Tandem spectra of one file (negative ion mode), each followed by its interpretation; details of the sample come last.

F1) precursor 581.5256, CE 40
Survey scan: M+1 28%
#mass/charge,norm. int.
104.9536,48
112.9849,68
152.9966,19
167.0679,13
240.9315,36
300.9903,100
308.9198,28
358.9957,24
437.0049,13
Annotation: Reads as inorganic or metal-containing ion. Confidence 0.80. Retention 9.8 min.

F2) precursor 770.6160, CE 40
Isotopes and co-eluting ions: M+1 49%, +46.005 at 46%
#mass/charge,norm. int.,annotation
59.0126,100,C2H3O2-
71.0127,46,C3H3O2-
78.9585,11,
85.0288,8,C4H5O2-
89.0231,55,C3H5O3-
101.0231,23,C4H5O3-
112.9852,9,
113.0246,17,
119.0338,38,C4H7O4-
152.9963,9,
179.0578,14,C9H9NO3-•
214.1633,57,
214.1896,23,
279.2365,17,
281.2530,12,
300.9736,13,
590.5540,22,
608.5693,13,
Annotation: Ion C44H84NO9-, likely [M-H]- of C44H85NO9; structure open. This scan alone may not settle the call. Confidence 0.74. Retention 9.8 min.

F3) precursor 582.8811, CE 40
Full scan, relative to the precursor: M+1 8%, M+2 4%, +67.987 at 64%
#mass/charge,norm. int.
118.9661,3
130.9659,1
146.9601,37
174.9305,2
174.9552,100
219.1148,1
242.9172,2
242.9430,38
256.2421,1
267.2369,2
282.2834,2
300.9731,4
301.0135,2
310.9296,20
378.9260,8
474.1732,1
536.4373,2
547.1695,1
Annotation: Reads as inorganic or metal-containing ion. Confidence 0.80. Retention 9.8 min.

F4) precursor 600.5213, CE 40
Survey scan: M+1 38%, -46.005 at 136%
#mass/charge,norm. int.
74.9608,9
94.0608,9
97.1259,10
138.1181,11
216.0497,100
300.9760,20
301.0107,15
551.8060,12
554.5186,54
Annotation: Best ion formula, uncertain: C35H70NO6-. Retention 9.8 min.

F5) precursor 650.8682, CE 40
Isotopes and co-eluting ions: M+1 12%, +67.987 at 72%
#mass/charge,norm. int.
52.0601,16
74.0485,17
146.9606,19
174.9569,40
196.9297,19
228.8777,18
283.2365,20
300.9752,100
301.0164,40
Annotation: Reads as inorganic or metal-containing ion. This scan alone may not settle the call. Confidence 0.78. Retention 9.8 min.

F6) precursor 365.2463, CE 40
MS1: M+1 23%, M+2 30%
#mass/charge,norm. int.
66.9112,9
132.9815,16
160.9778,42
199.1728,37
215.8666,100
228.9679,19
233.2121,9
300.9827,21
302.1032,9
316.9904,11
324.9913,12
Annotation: Best ion formula, uncertain: C19H38ClO4-. This ion alone may not settle the call. Much of the strong signal is not assigned to this ion. Retention 9.8 min.

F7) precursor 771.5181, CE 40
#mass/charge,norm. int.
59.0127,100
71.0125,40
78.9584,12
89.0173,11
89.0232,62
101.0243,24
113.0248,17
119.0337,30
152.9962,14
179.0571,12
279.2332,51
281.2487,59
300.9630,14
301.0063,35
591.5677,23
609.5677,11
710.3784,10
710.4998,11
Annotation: No confident match or formula. The spectrum may be mixed. Retention 9.8 min.

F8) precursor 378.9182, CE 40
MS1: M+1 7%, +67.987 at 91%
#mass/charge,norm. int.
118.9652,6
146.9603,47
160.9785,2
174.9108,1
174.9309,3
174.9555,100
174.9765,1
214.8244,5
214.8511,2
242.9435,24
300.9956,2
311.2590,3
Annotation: Reads as inorganic or metal-containing ion. Confidence 0.80. Retention 9.8 min.

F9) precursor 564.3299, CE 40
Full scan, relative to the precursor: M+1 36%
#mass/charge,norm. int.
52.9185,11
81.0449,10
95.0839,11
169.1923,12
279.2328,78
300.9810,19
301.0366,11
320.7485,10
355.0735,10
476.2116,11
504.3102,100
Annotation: Ion formula C27H51NO9P-; adduct and structure open. This scan alone may not settle the call. Retention 9.8 min.

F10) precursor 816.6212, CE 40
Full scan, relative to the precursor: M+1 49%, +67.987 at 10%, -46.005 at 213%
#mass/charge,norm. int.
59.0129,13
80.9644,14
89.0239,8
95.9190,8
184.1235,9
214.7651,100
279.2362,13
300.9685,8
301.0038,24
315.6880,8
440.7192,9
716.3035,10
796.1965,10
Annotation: Best ion formula, uncertain: C45H86NO11-. This ion alone may not settle the call. Much of the strong signal is not assigned to this ion. Retention 9.9 min.

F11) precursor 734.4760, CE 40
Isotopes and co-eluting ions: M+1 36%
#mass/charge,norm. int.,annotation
54.9996,11,
78.9586,47,O3P-
83.9764,10,
152.9946,61,C3H6O5P-
277.2164,100,C18H29O2-
300.9611,19,
301.0021,84,
456.2625,14,C27H39NO3P-
511.2470,13,
581.1234,14,
622.6829,14,
710.1931,32,
711.7947,13,
Annotation: Ion C41H69NO8P-, likely [M-H]- of C41H70NO8P; structure open. This scan alone may not settle the call. Confidence 0.80. Retention 9.9 min.
Chance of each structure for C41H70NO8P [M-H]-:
  CCC=CCC=CCC=CCCCCCCCC(=O)OCC(O)COP(=O)(O)OCCNC(=O)CCCCC=CCC=CCC=CCCCCC: 20%
  other: 80%

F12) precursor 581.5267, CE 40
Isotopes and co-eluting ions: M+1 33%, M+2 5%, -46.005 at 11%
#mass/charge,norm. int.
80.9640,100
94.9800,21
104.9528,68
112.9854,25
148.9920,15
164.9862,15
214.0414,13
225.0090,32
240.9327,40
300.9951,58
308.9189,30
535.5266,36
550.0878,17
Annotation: Reads as inorganic or metal-containing ion. Confidence 0.80. Retention 9.9 min.

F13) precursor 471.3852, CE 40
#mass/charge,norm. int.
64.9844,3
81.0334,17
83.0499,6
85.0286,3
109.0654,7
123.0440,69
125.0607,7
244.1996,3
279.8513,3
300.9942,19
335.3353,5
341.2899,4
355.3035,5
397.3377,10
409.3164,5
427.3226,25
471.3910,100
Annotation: No confident match or formula. The spectrum may be mixed. Retention 9.9 min.

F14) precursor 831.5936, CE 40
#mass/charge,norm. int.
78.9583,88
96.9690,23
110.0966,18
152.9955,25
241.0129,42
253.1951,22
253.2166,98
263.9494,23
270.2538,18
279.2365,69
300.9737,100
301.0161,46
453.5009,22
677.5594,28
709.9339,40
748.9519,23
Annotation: Best ion formula, uncertain: C45H85NO10P-. The selected precursor is its M+1 isotope peak. The spectrum may be mixed. Retention 9.9 min.

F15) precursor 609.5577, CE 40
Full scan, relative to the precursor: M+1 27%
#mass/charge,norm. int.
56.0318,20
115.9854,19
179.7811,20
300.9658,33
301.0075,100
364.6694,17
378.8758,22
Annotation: Reads as inorganic or metal-containing ion. Confidence 0.65. Retention 9.9 min.

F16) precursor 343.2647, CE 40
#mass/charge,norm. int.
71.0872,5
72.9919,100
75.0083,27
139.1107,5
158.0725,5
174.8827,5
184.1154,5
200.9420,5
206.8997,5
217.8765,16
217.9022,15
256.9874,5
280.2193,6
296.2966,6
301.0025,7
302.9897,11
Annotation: No annotation. The spectrum may be mixed. Retention 9.9 min.

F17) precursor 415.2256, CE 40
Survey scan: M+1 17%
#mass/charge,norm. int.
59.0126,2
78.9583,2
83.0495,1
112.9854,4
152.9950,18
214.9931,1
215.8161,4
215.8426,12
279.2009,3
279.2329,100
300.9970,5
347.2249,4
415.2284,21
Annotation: Best ion formula, uncertain: C21H36O6P-. This ion alone may not settle the call. Retention 9.9 min.

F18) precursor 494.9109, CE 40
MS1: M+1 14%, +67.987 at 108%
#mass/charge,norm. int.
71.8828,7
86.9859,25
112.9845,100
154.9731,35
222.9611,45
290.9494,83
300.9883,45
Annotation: Reads as inorganic or metal-containing ion. Confidence 0.80. Retention 9.9 min.

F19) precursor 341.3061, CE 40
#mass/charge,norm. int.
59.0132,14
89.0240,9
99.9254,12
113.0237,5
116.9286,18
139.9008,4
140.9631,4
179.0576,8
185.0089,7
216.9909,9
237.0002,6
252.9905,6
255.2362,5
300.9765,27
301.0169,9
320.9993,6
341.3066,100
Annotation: Not annotated. The spectrum may be mixed. Retention 9.9 min.

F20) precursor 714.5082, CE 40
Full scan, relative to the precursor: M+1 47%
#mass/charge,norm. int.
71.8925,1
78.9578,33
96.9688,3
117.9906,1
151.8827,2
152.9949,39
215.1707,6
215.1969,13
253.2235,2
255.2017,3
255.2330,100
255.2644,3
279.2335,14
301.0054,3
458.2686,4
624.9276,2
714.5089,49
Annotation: Best ion formula, uncertain: C39H73NO8P-. This scan alone may not settle the call. Retention 9.9 min.

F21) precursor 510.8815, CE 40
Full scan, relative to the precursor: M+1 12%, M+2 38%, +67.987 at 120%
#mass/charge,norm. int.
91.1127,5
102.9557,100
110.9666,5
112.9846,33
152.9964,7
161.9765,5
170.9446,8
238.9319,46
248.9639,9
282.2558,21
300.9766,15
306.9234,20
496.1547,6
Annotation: Reads as inorganic or metal-containing ion. Confidence 0.80. Retention 9.9 min.

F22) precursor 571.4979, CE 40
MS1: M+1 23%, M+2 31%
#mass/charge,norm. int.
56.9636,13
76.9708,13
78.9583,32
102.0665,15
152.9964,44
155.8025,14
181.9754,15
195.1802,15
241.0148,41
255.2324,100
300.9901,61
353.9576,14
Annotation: Best ion formula, uncertain: C34H68ClN2O2-. This ion alone may not settle the call. Retention 10.0 min.

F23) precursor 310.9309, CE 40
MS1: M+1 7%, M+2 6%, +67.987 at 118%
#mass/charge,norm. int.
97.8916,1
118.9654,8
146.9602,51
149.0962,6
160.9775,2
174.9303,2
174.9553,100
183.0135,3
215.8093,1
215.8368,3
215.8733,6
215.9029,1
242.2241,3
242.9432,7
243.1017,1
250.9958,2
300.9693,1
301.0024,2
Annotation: Reads as inorganic or metal-containing ion. Confidence 0.80. Retention 10.0 min.

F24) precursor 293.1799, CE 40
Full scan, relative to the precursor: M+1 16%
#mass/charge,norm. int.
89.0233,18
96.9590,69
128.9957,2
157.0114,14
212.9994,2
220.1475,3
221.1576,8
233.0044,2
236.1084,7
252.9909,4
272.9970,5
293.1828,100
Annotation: Formula candidates: C14H29O4S- (score 0.22, explains 40%). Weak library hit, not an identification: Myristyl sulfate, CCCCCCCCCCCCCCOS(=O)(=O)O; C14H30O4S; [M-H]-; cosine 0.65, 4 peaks. Retention 10.0 min.

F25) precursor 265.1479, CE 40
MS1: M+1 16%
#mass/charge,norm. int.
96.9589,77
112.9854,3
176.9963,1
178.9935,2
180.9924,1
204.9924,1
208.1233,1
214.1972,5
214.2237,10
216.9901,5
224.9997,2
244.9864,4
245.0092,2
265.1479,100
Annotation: Formula candidates: C12H25O4S- (score 0.11, explains 31%). Retention 10.0 min.

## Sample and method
Organism: Triticum aestivum
Mass spectrometer: Thermo Q Exactive HF-X Orbitrap
Sample metadata: extract: 80% methanol; strain: Zhengmai 7698; method: negative polarity, C18; material: grain; chromatography: Reversed phase; Thermo Hypersil GOLD C18 (100 x 2.1mm, 1.9um); sample source: wheat grains
Study: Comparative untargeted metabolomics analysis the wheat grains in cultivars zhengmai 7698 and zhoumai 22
